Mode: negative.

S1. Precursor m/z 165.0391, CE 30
strong [>20%] at m/z 75.0072 [C2H3O3- loss of C3H6O3], 165.0391 [C5H9O6- precursor].
weak [<20%] at m/z 53.9554, 57.0330, 59.0122, 72.9915, 85.0276, 96.9678, 101.0232, 129.0179 [C5H5O4- loss of 2 H2O], 136.9306, 147.0285 [C5H7O5- loss of H2O].
Interpretation: [M-H]- of C5H10O6, probably Xylonic acid, O=C(O)C(O)C(O)C(O)CO. Class: Organooxygen compounds. This scan alone may not settle the call. Confidence 0.73. Eluted at 623 s.
Candidates for C5H10O6 [M-H]-, with the chance of each: Xylonic acid, O=C(O)C(O)C(O)C(O)CO, p=0.73; something else, p=0.27

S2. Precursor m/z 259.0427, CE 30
strong [>20%] at m/z 191.0548 [C7H11O6- loss of CHNaO2].
weak [<20%] at m/z 231.0359.
Interpretation: Tentatively Quinic acid, O=C(O)C1(O)CC(O)C(O)C(O)C1 (C7H12O6, [M-H+HCOONa]-). Class: Organooxygen compounds. Another ion of the same compound would help confirm this. Confidence 0.70. Eluted at 623 s.

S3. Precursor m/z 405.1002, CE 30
strong [>20%] at m/z 191.0548 [C7H11O6-], 405.1003 [C14H22NaO12- precursor].
weak [<20%] at m/z 198.1583.
Interpretation: Tentative composition C14H22NaO12-. Another ion of the same compound would help confirm this. Confidence 0.81. Eluted at 621 s.

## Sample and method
Sample origin: Homo sapiens
Mass spectrometer: Thermo Q Exactive Plus Orbitrap
Study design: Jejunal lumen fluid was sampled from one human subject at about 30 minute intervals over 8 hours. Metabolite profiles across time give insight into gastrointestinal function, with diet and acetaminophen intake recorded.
Material: jejunum lumen supernatant
Time: time point 12
Method: HILIC, negative mode
This injection: factor: Time point 12
Project: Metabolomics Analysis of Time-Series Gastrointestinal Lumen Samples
